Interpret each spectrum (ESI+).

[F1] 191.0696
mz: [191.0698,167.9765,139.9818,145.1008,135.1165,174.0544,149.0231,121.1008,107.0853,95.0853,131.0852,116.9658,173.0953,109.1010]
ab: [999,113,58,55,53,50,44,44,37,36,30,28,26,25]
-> Tentative composition C11H11O3+. This scan alone may not settle the call. tR 4.0 min.

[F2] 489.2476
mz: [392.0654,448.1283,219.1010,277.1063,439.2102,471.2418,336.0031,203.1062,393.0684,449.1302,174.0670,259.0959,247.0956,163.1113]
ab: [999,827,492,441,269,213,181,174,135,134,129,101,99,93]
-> Small ions: 163.1113 C11H15O+. tR 4.2 min.

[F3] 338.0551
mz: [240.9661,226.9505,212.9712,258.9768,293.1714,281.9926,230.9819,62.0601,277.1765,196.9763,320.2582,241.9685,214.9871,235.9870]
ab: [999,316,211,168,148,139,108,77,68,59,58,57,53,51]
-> Likely inorganic or metal-containing ion. (p = 0.80). tR 4.2 min.

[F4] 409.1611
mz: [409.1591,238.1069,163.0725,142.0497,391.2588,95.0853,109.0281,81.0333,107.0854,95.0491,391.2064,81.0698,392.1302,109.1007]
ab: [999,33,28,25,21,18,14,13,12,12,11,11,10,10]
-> Likely formula C22H26O6 ([M+Na]+, ion C22H26NaO6+). Another ion of the same compound would help confirm this. (p = 0.86). tR 4.2 min.
Peak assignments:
- 409.1591 = precursor
- 163.0725 = C8H12NaO2+
- 109.1007 = C8H13+
- 109.0281 = C6H5O2+
- 107.0854 = C8H11+
- 95.0853 = C7H11+
- 95.0491 = C6H7O+
- 81.0698 = C6H9+
- 81.0333 = C5H5O+

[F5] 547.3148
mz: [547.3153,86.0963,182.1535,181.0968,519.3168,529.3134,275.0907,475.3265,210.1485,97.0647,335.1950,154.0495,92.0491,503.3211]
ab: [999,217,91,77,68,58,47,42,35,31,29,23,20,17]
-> Small ions: 154.0495 C7H8NO3+, 97.0647 C6H9O+, 92.0491 C6H6N+, 86.0963 C5H12N+. Possible markers: 86.0963 (leucine or isoleucine immonium). tR 4.4 min.

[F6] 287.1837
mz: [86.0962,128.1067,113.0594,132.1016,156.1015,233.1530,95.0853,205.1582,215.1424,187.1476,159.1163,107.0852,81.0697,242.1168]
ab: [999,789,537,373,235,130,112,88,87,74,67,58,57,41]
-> Neutral losses: 3 H2O to 233.1530. Small ions: 159.1163 C12H15+, 128.1067 C7H14NO+, 113.0594 C6H9O2+, 107.0852 C8H11+, 95.0853 C7H11+, 86.0962 C5H12N+, 81.0697 C6H9+. Possible markers: 86.0962 (leucine or isoleucine immonium). tR 4.0 min.

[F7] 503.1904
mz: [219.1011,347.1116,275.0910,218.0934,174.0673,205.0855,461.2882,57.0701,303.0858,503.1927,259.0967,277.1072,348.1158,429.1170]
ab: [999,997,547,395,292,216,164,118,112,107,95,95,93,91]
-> Tentative composition C26H31O10+. (p = 0.65). tR 4.2 min.
Peak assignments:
- 503.1927 = precursor
- 429.1170 = C22H21O9+ loss of C4H10O
- 347.1116 = C18H19O7+
- 303.0858 = C16H15O6+
- 277.1072 = C15H17O5+
- 275.0910 = C15H15O5+
- 259.0967 = C15H15O4+
- 219.1011 = C13H15O3+
- 218.0934 = C13H14O3+•
- 205.0855 = C12H13O3+
- 174.0673 = C11H10O2+•
- 57.0701 = C4H9+

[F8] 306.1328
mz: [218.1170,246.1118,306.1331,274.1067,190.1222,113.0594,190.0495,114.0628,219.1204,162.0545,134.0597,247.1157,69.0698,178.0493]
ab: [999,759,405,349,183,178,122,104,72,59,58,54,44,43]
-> Likely formula C16H19NO5 ([M+H]+, ion C16H20NO5+). (p = 0.78). tR 4.2 min.
Peak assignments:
- 306.1331 = precursor
- 274.1067 = C15H16NO4+ loss of CH4O
- 246.1118 = C14H16NO3+ loss of C2H4O2
- 218.1170 = C13H16NO2+ loss of C3H4O3
- 190.1222 = C12H16NO+
- 190.0495 = C10H8NO3+
- 178.0493 = C9H8NO3+
- 162.0545 = C9H8NO2+
- 134.0597 = C8H8NO+
- 113.0594 = C6H9O2+
- 69.0698 = C5H9+

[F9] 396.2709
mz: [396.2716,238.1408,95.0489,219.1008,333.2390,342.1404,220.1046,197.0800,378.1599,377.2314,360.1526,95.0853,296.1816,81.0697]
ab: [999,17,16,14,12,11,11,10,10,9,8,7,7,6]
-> Likely formula C20H39NO5 ([M+Na]+, ion C20H39NNaO5+). Another ion of the same compound would help confirm this. (p = 0.88). tR 4.1 min.
Peak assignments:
- 396.2716 = precursor
- 333.2390 = C19H34NaO3+ loss of CH5NO2
- 296.1816 = C14H27NNaO4+
- 238.1408 = C11H21NNaO3+
- 197.0800 = C10H13O4+
- 95.0853 = C7H11+
- 95.0489 = C6H7O+
- 81.0697 = C6H9+

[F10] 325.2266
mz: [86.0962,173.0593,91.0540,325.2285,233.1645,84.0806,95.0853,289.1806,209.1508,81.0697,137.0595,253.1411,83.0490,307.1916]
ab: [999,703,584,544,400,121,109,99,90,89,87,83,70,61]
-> Likely Denatonium, CC[N+](CC)(CC(=O)Nc1c(C)cccc1C)Cc1ccccc1 (C21H29N2O, [M]+). Class: Carboxylic acids and derivatives. This scan alone may not settle the call. (p = 0.82). tR 4.3 min.
Ranked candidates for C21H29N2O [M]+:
- Denatonium, CC[N+](CC)(CC(=O)Nc1c(C)cccc1C)Cc1ccccc1: 82%
- not listed: 18%
Peak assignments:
- 325.2285 = precursor
- 233.1645 = C14H21N2O+ loss of C7H8
- 95.0853 = C7H11+
- 91.0540 = C7H7+ benzyl/tropylium
- 86.0962 = C5H12N+
- 84.0806 = C5H10N+
- 83.0490 = C5H7O+
- 81.0697 = C6H9+

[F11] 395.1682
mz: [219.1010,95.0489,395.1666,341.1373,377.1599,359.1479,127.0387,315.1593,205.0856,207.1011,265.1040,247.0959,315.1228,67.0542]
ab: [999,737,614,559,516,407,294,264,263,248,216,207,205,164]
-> Tentative composition C20H27O8+. (p = 0.58). tR 4.1 min.
Peak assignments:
- 395.1666 = precursor
- 377.1599 = C20H25O7+ loss of H2O
- 359.1479 = C20H23O6+ loss of 2 H2O
- 341.1373 = C20H21O5+ loss of 3 H2O
- 315.1593 = C19H23O4+ loss of CH4O4
- 315.1228 = C18H19O5+ loss of C2H8O3
- 247.0959 = C14H15O4+
- 219.1010 = C13H15O3+
- 207.1011 = C12H15O3+
- 205.0856 = C12H13O3+
- 127.0387 = C6H7O3+
- 95.0489 = C6H7O+
- 67.0542 = C5H7+

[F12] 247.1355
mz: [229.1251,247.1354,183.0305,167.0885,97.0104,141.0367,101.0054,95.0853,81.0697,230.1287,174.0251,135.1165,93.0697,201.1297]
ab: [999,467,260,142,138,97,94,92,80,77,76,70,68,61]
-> Tentative composition C12H23O3S+. (p = 0.79). tR 4.2 min.
Peak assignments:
- 247.1354 = precursor
- 229.1251 = C12H21O2S+ loss of H2O
- 201.1297 = C11H21OS+ loss of CH2O2
- 167.0885 = C10H15S+ loss of C2H8O3
- 135.1165 = C10H15+
- 101.0054 = C4H5OS+
- 97.0104 = C5H5S+
- 95.0853 = C7H11+
- 93.0697 = C7H9+
- 81.0697 = C6H9+

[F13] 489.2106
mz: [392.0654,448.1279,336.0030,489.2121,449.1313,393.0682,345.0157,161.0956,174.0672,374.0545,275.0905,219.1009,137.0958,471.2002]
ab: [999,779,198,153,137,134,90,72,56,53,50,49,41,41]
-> Tentative composition C26H33O9+. Another ion of the same compound would help confirm this. Some main peaks are unassigned, so the spectrum may be mixed. tR 4.1 min.

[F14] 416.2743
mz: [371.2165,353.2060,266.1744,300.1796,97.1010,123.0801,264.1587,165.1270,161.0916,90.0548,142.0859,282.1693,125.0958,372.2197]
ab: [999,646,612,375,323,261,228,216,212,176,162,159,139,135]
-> Neutral losses: C2H7N to 371.2165. Small ions: 165.1270 C11H17O+, 161.0916 C6H13N2O3+, 142.0859 C7H12NO2+, 125.0958 C8H13O+, 123.0801 C8H11O+, 97.1010 C7H13+, 90.0548 C3H8NO2+. Candidate ion formulas, none certain: C20H38N3O6+, score 0.48. tR 4.0 min.

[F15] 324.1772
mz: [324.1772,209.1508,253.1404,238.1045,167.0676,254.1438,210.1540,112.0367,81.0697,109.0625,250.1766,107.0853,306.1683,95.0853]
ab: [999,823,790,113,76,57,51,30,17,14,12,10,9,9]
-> Likely formula C15H27NO5 ([M+Na]+, ion C15H27NNaO5+). (p = 0.84). tR 4.2 min.
Ranked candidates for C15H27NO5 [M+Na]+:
- CC(NC(=O)C(C)C1CCC(CC(O)C(C)C)O1)C(=O)O (in silico): 6%
- CCC(O)C(C)C1CCC(C(C)C(=O)NC(C)C(=O)O)O1 (in silico): 5%
- not listed: 89%
Peak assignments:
- 324.1772 = precursor
- 253.1404 = C12H22NaO4+ loss of C3H5NO
- 238.1045 = C10H17NNaO4+ loss of C5H10O
- 209.1508 = C11H22NaO2+
- 167.0676 = C7H12NaO3+

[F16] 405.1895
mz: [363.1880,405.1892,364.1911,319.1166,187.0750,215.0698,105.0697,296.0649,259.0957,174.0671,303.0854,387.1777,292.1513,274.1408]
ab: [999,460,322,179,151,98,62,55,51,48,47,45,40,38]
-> Likely formula C22H28O7 ([M+H]+, ion C22H29O7+). tR 4.3 min.

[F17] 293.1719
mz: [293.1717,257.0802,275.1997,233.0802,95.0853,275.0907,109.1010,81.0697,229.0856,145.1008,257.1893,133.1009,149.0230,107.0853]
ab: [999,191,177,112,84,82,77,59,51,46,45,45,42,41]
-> Likely formula C15H26O4 ([M+Na]+, ion C15H26NaO4+). (p = 0.77). tR 4.1 min.
Peak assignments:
- 293.1717 = precursor
- 145.1008 = C11H13+
- 133.1009 = C10H13+
- 109.1010 = C8H13+
- 107.0853 = C8H11+
- 95.0853 = C7H11+
- 81.0697 = C6H9+

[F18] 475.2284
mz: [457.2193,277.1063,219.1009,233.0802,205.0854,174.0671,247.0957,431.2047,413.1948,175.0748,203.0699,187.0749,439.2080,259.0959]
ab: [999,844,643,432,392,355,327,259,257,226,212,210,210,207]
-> Neutral losses: 2 H2O to 439.2080. Candidate ion formulas, none certain: C24H36NaO8+, score 0.68. If right, neutral C24H36O8, [M+Na]+. If C24H36NaO8+: main product ions: 457.2193 C24H34NaO7+, 277.1063 C15H17O5+, 259.0959 C15H15O4+, 247.0957 C14H15O4+, 233.0802 C13H13O4+, 219.1009 C13H15O3+, 205.0854 C12H13O3+, 203.0699 C12H11O3+, 187.0749 C12H11O2+, 175.0748 C11H11O2+. tR 4.2 min.

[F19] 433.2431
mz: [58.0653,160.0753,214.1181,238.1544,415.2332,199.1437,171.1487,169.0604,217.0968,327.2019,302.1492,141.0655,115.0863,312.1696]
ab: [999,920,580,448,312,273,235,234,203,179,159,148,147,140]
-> [M+H]+ of C22H32N4O5; a weak lead is CC(C)CC1NC(=O)C(C)N(C)C(=O)CNC(=O)C(C(O)c2ccccc2)N(C)C1=O or something close to it. Class: Carboxylic acids and derivatives. (p = 0.66). tR 4.1 min.
Ranked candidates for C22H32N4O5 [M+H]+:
- CC(C)CC1NC(=O)C(C)N(C)C(=O)CNC(=O)C(C(O)c2ccccc2)N(C)C1=O: 66%
- not listed: 34%
Peak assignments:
- 415.2332 = C22H31N4O4+ loss of H2O
- 327.2019 = C15H27N4O4+
- 312.1696 = C18H22N3O2+
- 302.1492 = C16H20N3O3+
- 238.1544 = C12H20N3O2+
- 217.0968 = C12H13N2O2+
- 214.1181 = C9H16N3O3+
- 199.1437 = C10H19N2O2+
- 171.1487 = C9H19N2O+
- 169.0604 = C7H9N2O3+
- 160.0753 = C10H10NO+
- 141.0655 = C6H9N2O2+
- 115.0863 = C5H11N2O+
- 58.0653 = C3H8N+

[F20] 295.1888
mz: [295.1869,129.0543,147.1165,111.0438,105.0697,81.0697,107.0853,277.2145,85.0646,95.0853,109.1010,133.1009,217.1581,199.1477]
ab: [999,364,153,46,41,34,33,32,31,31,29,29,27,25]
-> Candidate ion formulas, none certain: C17H27O4+, score 0.81. If right, neutral C17H26O4, [M+H]+. If C17H27O4+: fragment formulas: 217.1581 C15H21O+, 199.1477 C15H19+, 147.1165 C11H15+, 133.1009 C10H13+, 129.0543 C6H9O3+, 111.0438 C6H7O2+, 109.1010 C8H13+, 107.0853 C8H11+, 105.0697 C8H9+, 95.0853 C7H11+, 85.0646 C5H9O+, 81.0697 C6H9+. tR 4.1 min.

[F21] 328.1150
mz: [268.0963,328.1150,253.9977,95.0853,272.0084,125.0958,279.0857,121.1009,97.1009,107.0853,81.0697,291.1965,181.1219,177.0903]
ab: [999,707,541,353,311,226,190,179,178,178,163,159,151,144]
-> Likely formula C16H19NO5 ([M+Na]+, ion C16H19NNaO5+). Another ion of the same compound would help confirm this. (p = 0.73). tR 4.2 min.
Peak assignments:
- 328.1150 = precursor
- 268.0963 = C16H14NO3+ loss of H5NaO2
- 181.1219 = C11H17O2+
- 177.0903 = C11H13O2+
- 125.0958 = C8H13O+
- 121.1009 = C9H13+
- 107.0853 = C8H11+
- 97.1009 = C7H13+
- 95.0853 = C7H11+
- 81.0697 = C6H9+

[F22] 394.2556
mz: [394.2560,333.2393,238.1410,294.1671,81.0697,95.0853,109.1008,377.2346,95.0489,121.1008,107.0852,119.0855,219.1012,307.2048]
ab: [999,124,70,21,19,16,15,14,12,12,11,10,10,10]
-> Likely formula C20H37NO5 ([M+Na]+, ion C20H37NNaO5+). This scan alone may not settle the call. (p = 0.78). tR 4.3 min.
Peak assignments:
- 394.2560 = precursor
- 333.2393 = C19H34NaO3+ loss of CH3NO2
- 294.1671 = C14H25NNaO4+
- 238.1410 = C11H21NNaO3+
- 121.1008 = C9H13+
- 119.0855 = C9H11+
- 109.1008 = C8H13+
- 107.0852 = C8H11+
- 95.0853 = C7H11+
- 95.0489 = C6H7O+
- 81.0697 = C6H9+

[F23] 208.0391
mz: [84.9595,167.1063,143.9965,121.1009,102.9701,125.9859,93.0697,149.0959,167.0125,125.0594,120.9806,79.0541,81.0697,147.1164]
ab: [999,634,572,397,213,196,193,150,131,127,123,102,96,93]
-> No confident match or formula. tR 4.3 min.

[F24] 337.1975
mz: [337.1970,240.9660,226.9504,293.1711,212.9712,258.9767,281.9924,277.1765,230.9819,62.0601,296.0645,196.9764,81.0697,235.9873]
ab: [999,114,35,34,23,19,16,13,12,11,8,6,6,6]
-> Tentative composition C15H25N6O3+. This scan alone may not settle the call. tR 4.2 min.

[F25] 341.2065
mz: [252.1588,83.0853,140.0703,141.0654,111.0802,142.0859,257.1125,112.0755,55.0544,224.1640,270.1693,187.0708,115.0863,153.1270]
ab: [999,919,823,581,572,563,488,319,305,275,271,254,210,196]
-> Tentative composition C20H30NaO3+. Possibly formed in the source. Some main peaks are unassigned, so the spectrum may be mixed. tR 4.2 min.

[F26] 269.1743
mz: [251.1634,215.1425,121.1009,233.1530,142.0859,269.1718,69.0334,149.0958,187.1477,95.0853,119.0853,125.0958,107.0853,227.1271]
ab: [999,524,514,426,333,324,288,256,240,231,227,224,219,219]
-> Likely formula C15H24O4 ([M+H]+, ion C15H25O4+). (p = 0.86). tR 4.2 min.
Peak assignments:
- 269.1718 = precursor
- 251.1634 = C15H23O3+ loss of H2O
- 233.1530 = C15H21O2+ loss of 2 H2O
- 227.1271 = C12H19O4+ loss of C3H6
- 215.1425 = C15H19O+ loss of 3 H2O
- 187.1477 = C14H19+ loss of CH6O4
- 149.0958 = C10H13O+
- 125.0958 = C8H13O+
- 121.1009 = C9H13+
- 119.0853 = C9H11+
- 107.0853 = C8H11+
- 95.0853 = C7H11+
- 69.0334 = C4H5O+

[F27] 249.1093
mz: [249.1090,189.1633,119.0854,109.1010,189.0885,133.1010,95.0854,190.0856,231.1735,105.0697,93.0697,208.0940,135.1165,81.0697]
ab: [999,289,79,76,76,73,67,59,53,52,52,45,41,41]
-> Likely formula C12H18O4 ([M+Na]+, ion C12H18NaO4+). Another ion of the same compound would help confirm this. (p = 0.90). tR 4.3 min.
Peak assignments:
- 249.1090 = precursor
- 189.0885 = C10H14NaO2+ loss of C2H4O2
- 135.1165 = C10H15+
- 133.1010 = C10H13+
- 119.0854 = C9H11+
- 109.1010 = C8H13+
- 105.0697 = C8H9+
- 95.0854 = C7H11+
- 93.0697 = C7H9+
- 81.0697 = C6H9+

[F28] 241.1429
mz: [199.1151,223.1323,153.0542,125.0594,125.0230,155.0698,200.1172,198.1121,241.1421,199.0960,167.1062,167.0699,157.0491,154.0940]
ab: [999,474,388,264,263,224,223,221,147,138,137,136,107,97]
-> Likely formula C13H20O4 ([M+H]+, ion C13H21O4+). (p = 1.00). tR 4.0 min.
Peak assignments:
- 241.1421 = precursor
- 223.1323 = C13H19O3+ loss of H2O
- 199.0960 = C10H15O4+ loss of C3H6
- 167.1062 = C10H15O2+ loss of C3H6O2
- 167.0699 = C9H11O3+ loss of C4H10O
- 157.0491 = C7H9O4+ loss of C6H12
- 155.0698 = C8H11O3+ loss of C5H10O
- 153.0542 = C8H9O3+ loss of C5H12O
- 125.0594 = C7H9O2+
- 125.0230 = C6H5O3+

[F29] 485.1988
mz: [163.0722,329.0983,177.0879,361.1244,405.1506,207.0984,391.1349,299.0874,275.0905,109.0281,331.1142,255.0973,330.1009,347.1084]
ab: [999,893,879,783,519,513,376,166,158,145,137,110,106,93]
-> Small ions: 109.0281 C6H5O2+. tR 4.0 min.

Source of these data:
Source given for the study: Alternaria
Acquired on: Q Exactive
Study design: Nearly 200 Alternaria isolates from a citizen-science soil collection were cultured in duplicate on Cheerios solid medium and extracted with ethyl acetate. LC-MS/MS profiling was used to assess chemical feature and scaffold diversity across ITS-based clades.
Sample metadata: method: C18 reverse phase, positive ESI, Q Exactive; extract: ethyl acetate
Title: Chemical and Genetic Fungal Diversity
